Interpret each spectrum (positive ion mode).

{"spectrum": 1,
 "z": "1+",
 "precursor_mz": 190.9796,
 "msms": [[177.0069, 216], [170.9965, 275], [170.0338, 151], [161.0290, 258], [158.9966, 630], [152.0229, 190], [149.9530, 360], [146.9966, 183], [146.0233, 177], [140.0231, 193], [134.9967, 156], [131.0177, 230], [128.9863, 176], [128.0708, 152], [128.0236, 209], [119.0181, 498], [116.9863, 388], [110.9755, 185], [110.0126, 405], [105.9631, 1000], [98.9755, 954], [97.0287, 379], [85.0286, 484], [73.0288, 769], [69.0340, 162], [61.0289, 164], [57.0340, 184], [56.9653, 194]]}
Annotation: Likely inorganic or metal-containing ion. This scan alone may not settle the call. (p = 0.78). RT = 0.2 min

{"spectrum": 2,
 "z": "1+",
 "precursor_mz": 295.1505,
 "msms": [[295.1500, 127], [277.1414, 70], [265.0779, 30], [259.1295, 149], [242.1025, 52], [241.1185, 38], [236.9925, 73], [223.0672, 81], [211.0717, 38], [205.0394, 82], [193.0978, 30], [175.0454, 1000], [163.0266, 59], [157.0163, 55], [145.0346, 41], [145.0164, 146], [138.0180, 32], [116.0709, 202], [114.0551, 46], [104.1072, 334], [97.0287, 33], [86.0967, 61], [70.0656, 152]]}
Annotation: Best ion formula, uncertain: C11H23N2O7+. This scan alone may not settle the call. RT = 0.2 min

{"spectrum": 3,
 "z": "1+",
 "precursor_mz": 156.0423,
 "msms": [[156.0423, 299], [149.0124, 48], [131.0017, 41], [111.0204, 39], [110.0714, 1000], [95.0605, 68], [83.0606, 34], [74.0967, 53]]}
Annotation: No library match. No confident formula. RT = 0.3 min

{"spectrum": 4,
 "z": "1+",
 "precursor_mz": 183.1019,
 "msms": [[183.1016, 145, "C10H15O3+ (precursor)"], [165.0911, 375, "C10H13O2+"], [159.9698, 135], [155.0704, 246, "C8H11O3+"], [147.0803, 91, "C10H11O+"], [141.9591, 141], [140.0472, 272, "C7H8O3+•"], [137.0965, 166, "C9H13O+"], [133.0289, 192], [131.9742, 285], [125.0594, 376, "C7H9O2+"], [123.0806, 530, "C8H11O+"], [123.0443, 770, "C7H7O2+"], [119.0852, 74, "C9H11+"], [113.9638, 1000], [109.1011, 76, "C8H13+"], [99.0442, 83, "C5H7O2+"], [97.0650, 122, "C6H9O+"], [95.0857, 284, "C7H11+"], [95.0494, 598, "C6H7O+"], [93.0700, 131, "C7H9+"], [81.0706, 89, "C6H9+"], [72.0813, 105], [67.0549, 73, "C5H7+"], [59.9598, 48]]}
Annotation: C10H15O3+; most likely C10H14O3 as [M+H]+. No structure assigned. (p = 0.81). RT = 0.0 min

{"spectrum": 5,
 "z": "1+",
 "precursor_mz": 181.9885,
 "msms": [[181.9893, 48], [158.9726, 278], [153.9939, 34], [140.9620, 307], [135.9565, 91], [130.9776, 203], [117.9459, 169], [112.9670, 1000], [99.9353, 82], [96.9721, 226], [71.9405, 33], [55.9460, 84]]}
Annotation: Likely inorganic or metal-containing ion. (p = 0.80). RT = 0.2 min

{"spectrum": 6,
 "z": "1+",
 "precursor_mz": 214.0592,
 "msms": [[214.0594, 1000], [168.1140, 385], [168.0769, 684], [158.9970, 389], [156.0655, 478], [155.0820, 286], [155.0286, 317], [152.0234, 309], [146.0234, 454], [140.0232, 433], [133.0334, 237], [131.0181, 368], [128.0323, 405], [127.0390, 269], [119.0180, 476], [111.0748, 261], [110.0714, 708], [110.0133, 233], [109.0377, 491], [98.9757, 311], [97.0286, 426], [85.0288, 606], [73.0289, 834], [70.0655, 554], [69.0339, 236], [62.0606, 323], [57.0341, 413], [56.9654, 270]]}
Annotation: Best ion formula, uncertain: C6H13KN3O3+. Another ion of the same compound would help confirm this. RT = 0.3 min

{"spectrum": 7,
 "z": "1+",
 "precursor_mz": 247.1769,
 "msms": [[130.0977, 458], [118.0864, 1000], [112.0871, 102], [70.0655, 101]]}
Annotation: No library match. Tentative formulas, best first: C10H23N4O3+, score 0.76. If right, neutral C10H22N4O3, [M+H]+. Assuming C10H23N4O3+: main product ions: 130.0977 C5H12N3O+, 118.0864 C5H12NO2+, 112.0871 C5H10N3+, 70.0655 C4H8N+. RT = 0.3 min

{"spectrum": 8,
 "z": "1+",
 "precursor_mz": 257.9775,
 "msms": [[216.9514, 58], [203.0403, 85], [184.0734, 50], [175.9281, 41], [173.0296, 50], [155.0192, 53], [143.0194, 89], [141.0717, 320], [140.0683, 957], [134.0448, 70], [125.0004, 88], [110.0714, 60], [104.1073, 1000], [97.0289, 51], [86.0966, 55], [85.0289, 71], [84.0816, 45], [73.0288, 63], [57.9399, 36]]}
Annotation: Likely inorganic or metal-containing ion. This scan alone may not settle the call. (p = 0.78). RT = 0.2 min

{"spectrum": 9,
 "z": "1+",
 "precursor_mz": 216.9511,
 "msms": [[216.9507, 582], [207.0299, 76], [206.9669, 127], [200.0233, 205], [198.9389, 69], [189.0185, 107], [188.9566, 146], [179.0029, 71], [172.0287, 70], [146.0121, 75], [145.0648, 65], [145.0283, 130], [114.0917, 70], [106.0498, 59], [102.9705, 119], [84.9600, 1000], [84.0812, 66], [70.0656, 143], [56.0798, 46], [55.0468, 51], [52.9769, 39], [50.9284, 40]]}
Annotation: Likely inorganic or metal-containing ion. This scan alone may not settle the call. (p = 0.78). RT = 0.2 min

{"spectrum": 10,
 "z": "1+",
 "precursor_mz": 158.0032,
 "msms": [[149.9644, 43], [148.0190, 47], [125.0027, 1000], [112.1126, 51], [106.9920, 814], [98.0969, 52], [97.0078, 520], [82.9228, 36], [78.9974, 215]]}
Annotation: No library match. No confident formula. RT = 0.1 min

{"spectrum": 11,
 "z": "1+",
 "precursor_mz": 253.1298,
 "msms": [[253.1299, 93, "C11H17N4O3+ (precursor)"], [235.1197, 471, "C11H15N4O2+"], [235.0726, 75], [156.0772, 157, "C6H10N3O2+"], [138.0670, 51, "C6H8N3O+"], [116.0707, 104, "C5H10NO2+"], [110.0715, 1000, "C5H8N3+"], [70.0655, 50, "C4H8N+"]]}
Annotation: Tentatively Histidylproline, NC(Cc1c[nH]cn1)C(=O)N1CCCC1C(=O)O or a related isomer (C11H16N4O3, [M+H]+). (p = 0.54). RT = 0.3 min.
Chance of each structure for C11H16N4O3 [M+H]+: Histidylproline, NC(Cc1c[nH]cn1)C(=O)N1CCCC1C(=O)O: 0.54 | Pro-His, O=C(O)C(Cc1cnc[nH]1)NC(=O)C1CCCN1: 0.03 | something else: 0.43

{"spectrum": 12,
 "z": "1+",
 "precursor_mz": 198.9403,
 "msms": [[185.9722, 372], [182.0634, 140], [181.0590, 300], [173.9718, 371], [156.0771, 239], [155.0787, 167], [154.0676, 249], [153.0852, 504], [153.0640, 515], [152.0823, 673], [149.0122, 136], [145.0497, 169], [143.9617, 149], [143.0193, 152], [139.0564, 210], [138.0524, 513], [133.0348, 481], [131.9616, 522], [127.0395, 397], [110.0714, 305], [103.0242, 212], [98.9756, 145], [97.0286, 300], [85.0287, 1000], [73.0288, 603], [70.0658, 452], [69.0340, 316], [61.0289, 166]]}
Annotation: Likely inorganic or metal-containing ion. This scan alone may not settle the call. (p = 0.78). RT = 0.2 min

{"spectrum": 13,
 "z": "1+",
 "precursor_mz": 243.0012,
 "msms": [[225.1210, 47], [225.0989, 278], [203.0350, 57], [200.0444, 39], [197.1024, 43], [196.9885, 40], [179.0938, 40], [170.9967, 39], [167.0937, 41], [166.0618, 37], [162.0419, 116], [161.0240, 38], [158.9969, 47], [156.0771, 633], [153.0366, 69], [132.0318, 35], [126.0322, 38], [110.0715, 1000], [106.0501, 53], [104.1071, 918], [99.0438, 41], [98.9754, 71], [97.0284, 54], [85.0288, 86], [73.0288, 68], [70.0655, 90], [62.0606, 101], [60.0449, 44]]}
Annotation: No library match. No confident formula. Fragments with one fitting formula: 106.0501 C3H8NO3+. RT = 0.2 min

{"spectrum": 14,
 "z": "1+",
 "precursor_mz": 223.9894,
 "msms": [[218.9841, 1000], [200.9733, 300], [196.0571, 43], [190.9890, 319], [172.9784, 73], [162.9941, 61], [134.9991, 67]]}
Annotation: Likely metal adduct ion. (p = 0.58). RT = 0.2 min

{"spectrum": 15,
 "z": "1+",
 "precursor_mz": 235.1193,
 "msms": [[235.1192, 1000, "C11H15N4O2+ (precursor)"], [217.0838, 31], [207.1247, 31, "C10H15N4O+"], [175.0451, 60], [172.0596, 24], [166.0615, 33, "C7H8N3O2+"], [162.1029, 52, "C9H12N3+"], [160.0607, 41], [132.0658, 33], [130.0499, 49], [118.0864, 409, "C5H12NO2+"], [113.0706, 18, "C5H9N2O+"], [110.0714, 186, "C5H8N3+ histidine immonium"], [106.0500, 140], [102.0552, 120, "C4H8NO2+"], [97.0287, 22, "C5H5O2+"], [91.8921, 20], [88.0396, 44, "C3H6NO2+"], [85.0288, 22, "C4H5O2+"], [84.0446, 59, "C4H6NO+"], [83.0607, 21, "C4H7N2+"], [82.0527, 24], [70.0656, 98, "C4H8N+ pyrrolinium (proline/pyrrolidine immonium)"], [60.0449, 77, "C2H6NO+"], [56.0500, 27, "C3H6N+"]]}
Annotation: [M+H]+ of C11H14N4O2, probably Cyclo(his-pro), O=C1C(Cc2cnc[nH]2)N=C(O)C2CCCN12. Likely class: Carboxylic acids and derivatives. (p = 0.75). RT = 0.3 min.
Chance of each structure for C11H14N4O2 [M+H]+: Cyclo(his-pro), O=C1C(Cc2cnc[nH]2)N=C(O)C2CCCN12: 0.75 | something else: 0.25

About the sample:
Source: Homo sapiens
Acquired on: Q Exactive
Material: skin swab
Data set: Pharm vs Control Skin study
Tags: Skin, Metabolomics, Drugs
Accession: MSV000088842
